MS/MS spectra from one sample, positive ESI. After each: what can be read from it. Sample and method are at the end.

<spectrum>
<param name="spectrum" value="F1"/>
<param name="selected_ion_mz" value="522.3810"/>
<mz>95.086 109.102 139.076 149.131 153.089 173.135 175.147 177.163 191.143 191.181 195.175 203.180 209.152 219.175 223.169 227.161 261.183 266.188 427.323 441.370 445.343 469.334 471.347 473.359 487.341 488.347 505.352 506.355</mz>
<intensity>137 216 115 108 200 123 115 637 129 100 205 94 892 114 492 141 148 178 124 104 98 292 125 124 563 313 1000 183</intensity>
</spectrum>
Ion C30H52NO6+, likely [M+NH4]+ of C30H48O6; structure open. Confidence 0.81. tR 10.1 min.
Assigned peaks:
95.086: C7H11+
109.102: C8H13+
139.076: C8H11O2+
177.163: C13H21+
191.143: C13H19O+
195.175: C13H23O+
219.175: C15H23O+
223.169: C14H23O2+
266.188: C16H26O3+•
427.323: C28H43O3+ loss of C2H9NO3
487.341: C30H47O5+ loss of H2O + NH3
488.347: C30H48O5+•
505.352: C30H49O6+ loss of NH3

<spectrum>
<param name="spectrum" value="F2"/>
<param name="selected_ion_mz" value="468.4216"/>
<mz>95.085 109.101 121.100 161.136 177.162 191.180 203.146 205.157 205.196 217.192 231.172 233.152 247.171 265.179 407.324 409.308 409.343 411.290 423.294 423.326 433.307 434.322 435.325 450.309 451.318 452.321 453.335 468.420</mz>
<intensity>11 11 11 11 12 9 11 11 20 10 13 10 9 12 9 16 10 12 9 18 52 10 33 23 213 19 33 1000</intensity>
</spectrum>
Low-mass fragments fit 109.101 C8H13+, 95.085 C7H11+. tR 10.2 min.

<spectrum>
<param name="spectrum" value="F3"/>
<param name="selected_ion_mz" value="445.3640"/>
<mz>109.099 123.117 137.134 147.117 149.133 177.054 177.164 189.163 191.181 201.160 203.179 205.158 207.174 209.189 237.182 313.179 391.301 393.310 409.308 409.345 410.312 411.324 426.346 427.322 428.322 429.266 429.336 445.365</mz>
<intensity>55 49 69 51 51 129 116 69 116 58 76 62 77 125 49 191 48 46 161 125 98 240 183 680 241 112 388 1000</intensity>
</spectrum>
Low-mass fragments fit 147.117 C11H15+. tR 10.1 min.

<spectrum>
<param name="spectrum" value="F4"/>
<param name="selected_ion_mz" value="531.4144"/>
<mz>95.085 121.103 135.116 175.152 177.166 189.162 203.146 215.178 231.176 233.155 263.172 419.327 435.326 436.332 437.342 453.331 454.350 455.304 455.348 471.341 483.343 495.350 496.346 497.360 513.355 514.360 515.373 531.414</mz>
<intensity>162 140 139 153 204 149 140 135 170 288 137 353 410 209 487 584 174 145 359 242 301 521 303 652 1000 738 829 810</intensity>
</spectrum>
Low-mass fragments fit 95.085 C7H11+. tR 10.1 min.

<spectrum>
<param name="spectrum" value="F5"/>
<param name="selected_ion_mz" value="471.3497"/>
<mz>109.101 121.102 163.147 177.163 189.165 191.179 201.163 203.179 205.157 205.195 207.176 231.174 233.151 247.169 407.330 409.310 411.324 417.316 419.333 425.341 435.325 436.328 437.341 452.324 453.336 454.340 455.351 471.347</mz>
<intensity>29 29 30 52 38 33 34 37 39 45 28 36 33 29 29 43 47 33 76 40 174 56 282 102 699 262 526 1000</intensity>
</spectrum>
The ion is C30H47O4+. tR 10.1 min.

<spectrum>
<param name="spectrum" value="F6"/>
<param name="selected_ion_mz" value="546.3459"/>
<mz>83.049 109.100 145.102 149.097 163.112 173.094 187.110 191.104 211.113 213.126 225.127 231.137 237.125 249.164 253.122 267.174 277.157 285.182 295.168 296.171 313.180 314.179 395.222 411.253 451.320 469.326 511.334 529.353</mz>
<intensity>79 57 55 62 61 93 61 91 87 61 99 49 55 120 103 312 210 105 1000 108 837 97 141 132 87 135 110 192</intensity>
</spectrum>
Ion formula probably C31H48NO7+. Confidence 0.59. tR 10.2 min.
Assigned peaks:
83.049: C5H7O+
109.100: C8H13+
145.102: C11H13+
149.097: C10H13O+
163.112: C11H15O+
225.127: C16H17O+
231.137: C15H19O2+
249.164: C19H21+
253.122: C17H17O2+
267.174: C19H23O+
277.157: C20H21O+
295.168: C20H23O2+
313.180: C20H25O3+
411.253: C26H35O4+ loss of C5H13NO3
451.320: C30H43O3+ loss of CH5NO4

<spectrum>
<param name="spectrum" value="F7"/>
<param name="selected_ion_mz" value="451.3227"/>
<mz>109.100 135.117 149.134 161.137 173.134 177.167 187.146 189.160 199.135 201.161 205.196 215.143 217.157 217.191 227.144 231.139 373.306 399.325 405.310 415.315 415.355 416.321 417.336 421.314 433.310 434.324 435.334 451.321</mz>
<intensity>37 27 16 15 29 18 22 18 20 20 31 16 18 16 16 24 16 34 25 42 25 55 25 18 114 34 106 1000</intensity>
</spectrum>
The ion is C30H43O3+. tR 10.3 min.

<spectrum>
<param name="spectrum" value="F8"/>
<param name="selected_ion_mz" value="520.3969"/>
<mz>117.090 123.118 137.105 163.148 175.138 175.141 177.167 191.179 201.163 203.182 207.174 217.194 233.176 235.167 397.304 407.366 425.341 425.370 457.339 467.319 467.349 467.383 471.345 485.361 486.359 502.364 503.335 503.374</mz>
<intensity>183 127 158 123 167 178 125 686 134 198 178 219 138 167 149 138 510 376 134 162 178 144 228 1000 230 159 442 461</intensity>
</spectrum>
Unknown. tR 10.1 min.

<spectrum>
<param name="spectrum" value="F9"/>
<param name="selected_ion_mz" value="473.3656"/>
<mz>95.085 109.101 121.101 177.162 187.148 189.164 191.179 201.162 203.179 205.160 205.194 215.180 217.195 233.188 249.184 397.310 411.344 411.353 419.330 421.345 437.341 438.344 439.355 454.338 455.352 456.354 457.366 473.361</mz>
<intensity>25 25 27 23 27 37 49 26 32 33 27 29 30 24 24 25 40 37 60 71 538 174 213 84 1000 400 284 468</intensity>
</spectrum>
Ion C30H49O4+, likely [M+H]+ of C30H48O4; structure open. A better scan would help confirm this. Confidence 0.73. tR 10.1 min.
Assigned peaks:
419.330: C30H43O+ loss of 3 H2O
437.341: C30H45O2+ loss of 2 H2O
455.352: C30H47O3+ loss of H2O
473.361: C30H49O4+ precursor

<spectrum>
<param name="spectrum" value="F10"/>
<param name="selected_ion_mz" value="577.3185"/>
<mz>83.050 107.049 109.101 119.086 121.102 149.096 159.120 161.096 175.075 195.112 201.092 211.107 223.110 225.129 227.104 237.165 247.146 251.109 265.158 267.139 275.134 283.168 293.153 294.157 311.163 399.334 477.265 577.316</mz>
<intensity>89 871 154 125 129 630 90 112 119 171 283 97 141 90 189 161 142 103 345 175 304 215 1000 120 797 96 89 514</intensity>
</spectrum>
[M+H-H2O]+ of C35H46O8; a weak lead is CC=C(C)C(=O)OCC1(C)C2CC(C)C34C=C(C)C(OC(=O)C=CC=CC=CCCC)C3(O)C(O)C(CO)=CC(C4=O)C21 or something close to it. Likely class: Prenol lipids. Confidence 0.50. tR 10.2 min.
Assigned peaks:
83.050: C5H7O+
107.049: C7H7O+
109.101: C8H13+
119.086: C9H11+
149.096: C10H13O+
161.096: C11H13O+
175.075: C11H11O2+
201.092: C13H13O2+
225.129: C16H17O+
237.165: C18H21+
265.158: C19H21O+
267.139: C18H19O2+
283.168: C19H23O2+
293.153: C20H21O2+
311.163: C20H23O3+
477.265: C30H37O5+ loss of C5H8O2
577.316: C35H45O7+ precursor

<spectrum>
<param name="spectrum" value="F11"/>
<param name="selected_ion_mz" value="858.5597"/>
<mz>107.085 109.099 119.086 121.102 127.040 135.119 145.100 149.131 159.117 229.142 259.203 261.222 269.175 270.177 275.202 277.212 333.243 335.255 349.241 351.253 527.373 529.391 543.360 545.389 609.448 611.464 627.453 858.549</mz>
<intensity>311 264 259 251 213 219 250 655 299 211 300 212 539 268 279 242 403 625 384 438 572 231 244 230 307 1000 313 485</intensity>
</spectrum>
Low-mass fragments fit 159.117 C12H15+, 119.086 C9H11+, 107.085 C8H11+. tR 10.2 min.

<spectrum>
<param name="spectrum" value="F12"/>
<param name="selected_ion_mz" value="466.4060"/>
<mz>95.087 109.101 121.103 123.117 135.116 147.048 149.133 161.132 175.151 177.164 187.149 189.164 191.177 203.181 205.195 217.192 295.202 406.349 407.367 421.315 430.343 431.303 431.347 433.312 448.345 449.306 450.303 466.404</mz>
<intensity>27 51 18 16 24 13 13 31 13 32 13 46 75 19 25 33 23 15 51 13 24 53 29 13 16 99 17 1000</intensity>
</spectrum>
The ion is C32H52NO+. tR 10.1 min.

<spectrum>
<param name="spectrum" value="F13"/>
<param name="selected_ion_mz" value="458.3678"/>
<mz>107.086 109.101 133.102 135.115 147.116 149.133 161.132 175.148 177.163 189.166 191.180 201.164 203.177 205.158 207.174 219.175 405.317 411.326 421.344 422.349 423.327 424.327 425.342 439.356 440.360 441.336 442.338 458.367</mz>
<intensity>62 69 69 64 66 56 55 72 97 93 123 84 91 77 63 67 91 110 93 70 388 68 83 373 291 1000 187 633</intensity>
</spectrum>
Low-mass fragments fit 147.116 C11H15+, 109.101 C8H13+, 107.086 C8H11+. tR 10.2 min.

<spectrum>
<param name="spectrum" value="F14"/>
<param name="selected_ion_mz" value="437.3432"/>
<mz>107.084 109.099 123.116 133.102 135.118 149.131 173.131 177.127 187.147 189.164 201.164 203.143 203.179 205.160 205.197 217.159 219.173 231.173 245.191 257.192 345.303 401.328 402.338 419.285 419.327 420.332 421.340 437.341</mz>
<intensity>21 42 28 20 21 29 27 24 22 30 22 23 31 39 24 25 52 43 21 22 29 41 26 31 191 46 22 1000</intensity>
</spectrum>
Ion formula probably C30H45O2+. tR 10.2 min.

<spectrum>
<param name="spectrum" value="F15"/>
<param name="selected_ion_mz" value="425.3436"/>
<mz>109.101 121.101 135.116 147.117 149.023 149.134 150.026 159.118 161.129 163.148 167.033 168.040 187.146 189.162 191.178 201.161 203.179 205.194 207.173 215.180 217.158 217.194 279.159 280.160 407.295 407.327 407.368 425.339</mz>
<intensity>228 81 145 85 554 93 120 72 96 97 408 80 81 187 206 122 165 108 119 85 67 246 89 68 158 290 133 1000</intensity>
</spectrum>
Ion formula probably C29H45O2+. tR 10.1 min.

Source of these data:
Source given for the study: eudicotyledons
Acquired on: Maxis II q-TOF
Study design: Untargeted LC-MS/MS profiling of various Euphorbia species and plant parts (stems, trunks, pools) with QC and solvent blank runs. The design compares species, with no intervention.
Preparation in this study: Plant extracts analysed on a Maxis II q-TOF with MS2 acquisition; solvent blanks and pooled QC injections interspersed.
Project: Various plant parts
Accession: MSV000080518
